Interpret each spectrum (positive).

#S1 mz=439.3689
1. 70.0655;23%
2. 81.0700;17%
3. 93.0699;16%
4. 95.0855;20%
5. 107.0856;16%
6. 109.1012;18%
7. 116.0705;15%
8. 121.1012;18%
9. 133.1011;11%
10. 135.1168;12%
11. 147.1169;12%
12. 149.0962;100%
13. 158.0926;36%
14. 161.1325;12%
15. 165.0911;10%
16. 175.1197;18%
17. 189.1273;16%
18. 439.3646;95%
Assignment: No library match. Formula: undetermined. Low-mass fragments fit 161.1325 C12H17+, 147.1169 C11H15+, 135.1168 C10H15+, 133.1011 C10H13+, 121.1012 C9H13+, 116.0705 C5H10NO2+, 109.1012 C8H13+, 107.0856 C8H11+, 95.0855 C7H11+, 93.0699 C7H9+, 81.0700 C6H9+, 70.0655 C4H8N+. Often a marker: 70.0655 (proline immonium); isomers are possible. Retention 5.1 min.

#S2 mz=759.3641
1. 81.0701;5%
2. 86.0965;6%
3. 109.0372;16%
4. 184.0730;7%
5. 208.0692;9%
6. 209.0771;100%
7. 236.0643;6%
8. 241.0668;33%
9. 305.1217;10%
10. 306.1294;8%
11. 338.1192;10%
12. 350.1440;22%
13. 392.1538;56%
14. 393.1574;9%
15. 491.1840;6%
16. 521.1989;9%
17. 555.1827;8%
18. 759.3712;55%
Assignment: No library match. Formula: undetermined. Low-mass fragments fit 86.0965 C5H12N+, 81.0701 C6H9+. Retention 5.0 min.

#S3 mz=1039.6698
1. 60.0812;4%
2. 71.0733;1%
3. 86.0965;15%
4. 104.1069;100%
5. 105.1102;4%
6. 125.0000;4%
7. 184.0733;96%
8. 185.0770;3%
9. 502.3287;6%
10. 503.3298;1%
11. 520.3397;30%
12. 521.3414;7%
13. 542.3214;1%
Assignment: Ion formula probably C52H101N2O14P2+. Class: Glycerophospholipids. (p = 0.84). Retention 5.1 min.
Fragment ions: 60.0812 C3H10N+; 86.0965 C5H12N+; 104.1069 C5H14NO+; 125.0000 C2H6O4P+; 184.0733 C5H15NO4P+

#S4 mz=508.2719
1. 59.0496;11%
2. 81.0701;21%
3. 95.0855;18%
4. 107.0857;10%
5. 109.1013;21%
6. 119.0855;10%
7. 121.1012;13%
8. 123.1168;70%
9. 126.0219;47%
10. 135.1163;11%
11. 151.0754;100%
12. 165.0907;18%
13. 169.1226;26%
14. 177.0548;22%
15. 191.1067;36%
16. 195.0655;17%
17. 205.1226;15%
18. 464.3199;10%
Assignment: Likely formula C27H41NO6S ([M+H]+, ion C27H42NO6S+). Class: Prenol lipids. (p = 0.87). Retention 4.9 min.
Fragment ions: 59.0496 C3H7O+; 81.0701 C6H9+; 95.0855 C7H11+; 107.0857 C8H11+; 109.1013 C8H13+; 119.0855 C9H11+; 121.1012 C9H13+; 123.1168 C9H15+; 126.0219 C2H8NO3S+; 135.1163 C10H15+; 151.0754 C9H11O2+; 165.0907 C10H13O2+; 169.1226 C10H17O2+; 177.0548 C10H9O3+; 191.1067 C12H15O2+; 195.0655 C10H11O4+; 205.1226 C13H17O2+
Possible structures for C27H41NO6S [M+H]+ (probability): CC(=CCCC1(C)CCc2cc(O)c(C)c(C)c2O1)CCC=C(C)CCC(=O)NCCS(=O)(=O)O (in silico) 0.21; none of these 0.79

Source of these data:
Sample origin: Mus musculus
MS platform: Q Exactive
Study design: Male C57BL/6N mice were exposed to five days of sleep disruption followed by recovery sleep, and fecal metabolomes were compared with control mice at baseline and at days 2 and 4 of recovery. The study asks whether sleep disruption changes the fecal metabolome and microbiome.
Material: feces
Method: C18 UHPLC, Q Exactive, positive mode
Strain: C57BL/6N
Project: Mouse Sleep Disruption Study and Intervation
